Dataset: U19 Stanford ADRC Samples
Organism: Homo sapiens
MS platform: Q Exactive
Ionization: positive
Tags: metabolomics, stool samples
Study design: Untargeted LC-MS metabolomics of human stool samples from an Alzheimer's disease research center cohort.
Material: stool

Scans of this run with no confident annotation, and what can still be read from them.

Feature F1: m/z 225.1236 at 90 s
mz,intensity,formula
84.0810,13,C5H10N+ (C6H7NO3 lost)
90.9767,3,
93.0701,4,
95.0493,8,C6H7O+ (C5H10N2O2 lost)
99.0442,3,
121.0651,4,C8H9O+ (C3H8N2O2 lost)
123.0806,3,
130.0867,8,C6H12NO2+ (C5H5NO lost)
134.0968,90,C9H12N+ (C2H5NO3 lost)
135.1002,9,
149.0964,4,
161.1075,100,C10H13N2+ (CH2O2 + H2O lost)
162.1108,13,
165.0550,6,C9H9O3+ (C2H8N2 lost)
179.1183,7,C10H15N2O+ (CH2O2 lost)
197.1290,21,C10H17N2O2+ (CO lost)
207.0998,4,
225.1233,15,C11H17N2O3+ precursor
Which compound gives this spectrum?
Likely formula C11H16N2O3 ([M+H]+, ion C11H17N2O3+). Class: Carboxylic acids and derivatives.
Ranked candidates for C11H16N2O3 [M+H]+: 2-amino-6-(2-formylpyrrol-1-yl)hexanoic acid, NC(CCCCn1cccc1C=O)C(=O)O: 30% | O=CNC(CCCCn1cccc1)C(=O)O (in silico): 4% | something else: 66%

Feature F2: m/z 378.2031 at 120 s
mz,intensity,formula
70.0656,14,C4H8N+
72.0812,5,C4H10N+
84.0810,7,C5H10N+
86.0965,10,C5H12N+
110.0714,10,C5H8N3+
116.0708,43,C5H10NO2+
120.0812,12,C8H10N+
136.0761,14,C8H10NO+
176.0822,6,C9H10N3O+
221.1034,14,
233.1292,6,C13H17N2O2+ (C6H11NO3 lost)
235.1445,11,C13H19N2O2+ (C6H9NO3 lost)
249.0981,14,
251.1370,7,
278.1494,4,C14H20N3O3+ (C5H8O2 lost)
282.1428,7,
323.1978,6,C17H27N2O4+ (C2HNO lost)
378.2028,100,C19H28N3O5+ precursor
What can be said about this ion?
Likely formula C19H27N3O5 ([M+H]+, ion C19H28N3O5+). Class: Carboxylic acids and derivatives.
Ranked candidates for C19H27N3O5 [M+H]+: Tyr-Val-Pro, CC(C)C(NC(=O)C(N)Cc1ccc(O)cc1)C(=O)N1CCCC1C(=O)O: 21% | Val-Tyr-Pro, CC(C)C(N)C(=O)NC(Cc1ccc(O)cc1)C(=O)N1CCCC1C(=O)O: 18% | something else: 61%

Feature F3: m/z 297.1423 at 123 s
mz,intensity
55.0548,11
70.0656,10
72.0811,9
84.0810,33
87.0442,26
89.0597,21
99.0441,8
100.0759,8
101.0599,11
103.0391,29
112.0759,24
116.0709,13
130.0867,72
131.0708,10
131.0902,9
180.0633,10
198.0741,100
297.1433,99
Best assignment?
Fragments with one fitting formula: 131.0708 C6H11O3+, 130.0867 C6H12NO2+, 116.0709 C5H10NO2+, 112.0759 C6H10NO+, 103.0391 C4H7O3+, 101.0599 C5H9O2+, 100.0759 C5H10NO+, 99.0441 C5H7O2+, 89.0597 C4H9O2+, 87.0442 C4H7O2+, 84.0810 C5H10N+, 72.0811 C4H10N+, 70.0656 C4H8N+, 55.0548 C4H7+. Commonly read as 89.0597 (polyethylene glycol unit), 84.0810 (lysine or pipecolate immonium), though other structures fit. No confident formula. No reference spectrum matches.

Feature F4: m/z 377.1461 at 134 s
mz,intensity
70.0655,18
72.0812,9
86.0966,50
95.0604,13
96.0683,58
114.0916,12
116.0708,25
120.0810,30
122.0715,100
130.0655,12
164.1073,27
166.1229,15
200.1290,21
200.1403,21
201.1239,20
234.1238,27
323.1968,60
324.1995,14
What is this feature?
Fragments with one fitting formula: 166.1229 C10H16NO+, 164.1073 C10H14NO+, 130.0655 C9H8N+, 122.0715 C6H8N3+, 120.0810 C8H10N+, 116.0708 C5H10NO2+, 114.0916 C6H12NO+, 95.0604 C5H7N2+, 86.0966 C5H12N+, 72.0812 C4H10N+, 70.0655 C4H8N+. Commonly read as 120.0810 (phenylalanine immonium), 86.0966 (leucine or isoleucine immonium), 70.0655 (proline immonium), though other structures fit. No confident formula. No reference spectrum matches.

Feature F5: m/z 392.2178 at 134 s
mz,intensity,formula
70.0655,12,C4H8N+
71.0858,7,C5H11+
86.0966,100,C5H12N+
116.0709,54,C5H10NO2+
120.0810,43,C8H10N+
136.0761,49,C8H10NO+
137.0793,5,
149.0236,47,C8H5O3+
150.0587,14,
184.0585,11,
185.0664,10,
213.1125,8,C11H17O4+ (C9H13N3O lost)
215.1392,8,C10H19N2O3+ (C10H11NO2 lost)
233.1652,23,C14H21N2O+ (C6H9NO4 lost)
249.1600,29,C14H21N2O2+ (C6H9NO3 lost)
261.1602,7,C15H21N2O2+ (C5H9NO3 lost)
277.1552,7,C15H21N2O3+ (C5H9NO2 lost)
281.1136,8,C13H17N2O5+ (C7H13N lost)
Identity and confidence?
[M+H]+ of C20H29N3O5; a weak lead is Leu-Tyr-Pro, CC(C)CC(N)C(=O)NC(Cc1ccc(O)cc1)C(=O)N1CCCC1C(=O)O or something close to it. Class: Carboxylic acids and derivatives.

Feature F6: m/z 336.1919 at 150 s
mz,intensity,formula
70.0655,12,C4H8N+
72.0811,68,C4H10N+
84.0809,10,C5H10N+
86.0966,8,C5H12N+
101.0599,10,C5H9O2+
109.0650,8,C7H9O+
116.0708,15,C5H10NO2+
120.0811,41,C8H10N+
134.0968,12,C9H12N+
135.0556,11,C7H7N2O+
138.0918,8,C8H12NO+ (C9H14N2O3 lost)
143.1182,100,C7H15N2O+ (C10H11NO3 lost)
166.0866,27,C9H12NO2+ (C8H14N2O2 lost)
171.1131,30,C8H15N2O2+ (C9H11NO2 lost)
180.1021,10,C10H14NO2+ (C7H12N2O2 lost)
192.1021,15,C11H14NO2+ (C6H12N2O2 lost)
223.1331,9,C13H19O3+ (C4H7N3O lost)
225.1215,32,
Best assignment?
[M+H]+ of C17H25N3O4; a weak lead is Ala-Val-Phe, CC(N)C(=O)NC(C(=O)NC(Cc1ccccc1)C(=O)O)C(C)C or something close to it. Class: Polypeptides.
Ranked candidates for C17H25N3O4 [M+H]+: Val-Ala-Phe, CC(NC(=O)C(N)C(C)C)C(=O)NC(Cc1ccccc1)C(=O)O: 6% | Ala-Val-Phe, CC(N)C(=O)NC(C(=O)NC(Cc1ccccc1)C(=O)O)C(C)C: 4% | something else: 90%

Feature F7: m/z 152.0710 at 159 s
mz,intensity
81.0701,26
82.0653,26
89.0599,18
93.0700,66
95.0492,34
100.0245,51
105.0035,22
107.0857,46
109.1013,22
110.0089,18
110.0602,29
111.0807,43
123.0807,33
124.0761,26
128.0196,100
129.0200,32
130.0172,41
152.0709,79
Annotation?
Likely formula C8H9NO2 ([M+H]+, ion C8H10NO2+). Much of the strong signal is not assigned to this ion.

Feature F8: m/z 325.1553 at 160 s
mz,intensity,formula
55.0547,11,C4H7+
84.0811,5,C5H10N+
97.0650,6,C6H9O+
101.0598,11,C5H9O2+
109.0652,5,C7H9O+
122.0968,6,C8H12N+
123.0807,8,C8H11O+
138.0919,5,C8H12NO+ (C11H9NO2 lost)
150.0551,8,C8H8NO2+ (C11H13NO lost)
152.0709,10,C8H10NO2+ (C11H11NO lost)
164.0704,8,C9H10NO2+ (C10H11NO lost)
167.0816,8,C8H11N2O2+ (C11H10O lost)
182.0821,5,C9H12NO3+ (C10H9N lost)
211.1061,6,
225.1024,35,C14H13N2O+ (C5H8O2 lost)
289.1552,14,
307.1660,5,
325.1545,100,C19H21N2O3+ precursor
Identity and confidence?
Best ion formula, uncertain: C19H21N2O3+.
